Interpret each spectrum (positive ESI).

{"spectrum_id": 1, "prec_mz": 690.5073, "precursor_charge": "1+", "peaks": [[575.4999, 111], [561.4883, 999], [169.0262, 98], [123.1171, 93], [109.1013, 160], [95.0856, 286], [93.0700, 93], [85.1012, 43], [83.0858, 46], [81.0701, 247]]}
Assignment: C37H73NO8P+; most likely C37H69O8P as [M+NH4]+. No structure assigned. RT = 7.7 min.
Fragment ions: 561.4883: C36H65O4+ | 169.0262: C4H10O5P+ | 123.1171: C9H15+ | 109.1013: C8H13+ | 95.0856: C7H11+ | 93.0700: C7H9+ | 85.1012: C6H13+ | 83.0858: C6H11+ | 81.0701: C6H9+
Candidates for C37H69O8P [M+NH4]+, with the chance of each: 0.30 CCCCCC=CCC=CCCCCCCCC(=O)OC(COC(=O)CCCCCCCCCCCCCC)COP(=O)(O)OC | 0.05 CCCCCC=CCC=CCCCCCCCCCC(=O)OC(COC(=O)CCCCCCCCCCCC)COP(=O)(O)OC | 0.04 CCCC=CCC=CCCCCCCCC(=O)OC(COC(=O)CCCCCCCCCCCCCCCC)COP(=O)(O)OC | 0.03 CCCCCC=CCC=CCCCCCCCC(=O)OCC(COP(=O)(O)OC)OC(=O)CCCCCCCCCCCCCC (in silico) | 0.58 other

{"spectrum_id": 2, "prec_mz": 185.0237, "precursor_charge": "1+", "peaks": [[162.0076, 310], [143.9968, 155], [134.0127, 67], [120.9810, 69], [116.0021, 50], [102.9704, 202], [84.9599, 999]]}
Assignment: Likely calcium adduct ion: CaC5H9N2O3+. RT = 3.7 min

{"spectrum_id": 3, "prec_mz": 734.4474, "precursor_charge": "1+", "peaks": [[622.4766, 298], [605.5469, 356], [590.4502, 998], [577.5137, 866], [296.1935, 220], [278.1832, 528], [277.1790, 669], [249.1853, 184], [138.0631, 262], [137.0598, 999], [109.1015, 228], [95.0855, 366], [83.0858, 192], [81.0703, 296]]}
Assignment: Small ions: 109.1015 C8H13+, 95.0855 C7H11+, 83.0858 C6H11+, 81.0703 C6H9+. RT = 5.7 min

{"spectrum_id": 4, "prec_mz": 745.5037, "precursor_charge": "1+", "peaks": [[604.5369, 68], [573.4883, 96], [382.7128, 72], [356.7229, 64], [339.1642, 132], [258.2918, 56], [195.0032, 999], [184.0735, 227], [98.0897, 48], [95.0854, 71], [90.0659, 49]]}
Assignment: Best ion formula, uncertain: C40H74O10P+. Much of the strong signal is not assigned to this ion. RT = 7.7 min

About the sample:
Source: Cucumis melo
Instrument: Q Exactive
Study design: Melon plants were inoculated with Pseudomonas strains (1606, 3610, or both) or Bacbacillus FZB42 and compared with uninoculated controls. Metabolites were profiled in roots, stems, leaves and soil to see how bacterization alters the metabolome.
This injection: material: stem 3; treatment: Bacillus FZB42
Title: bacterized plants
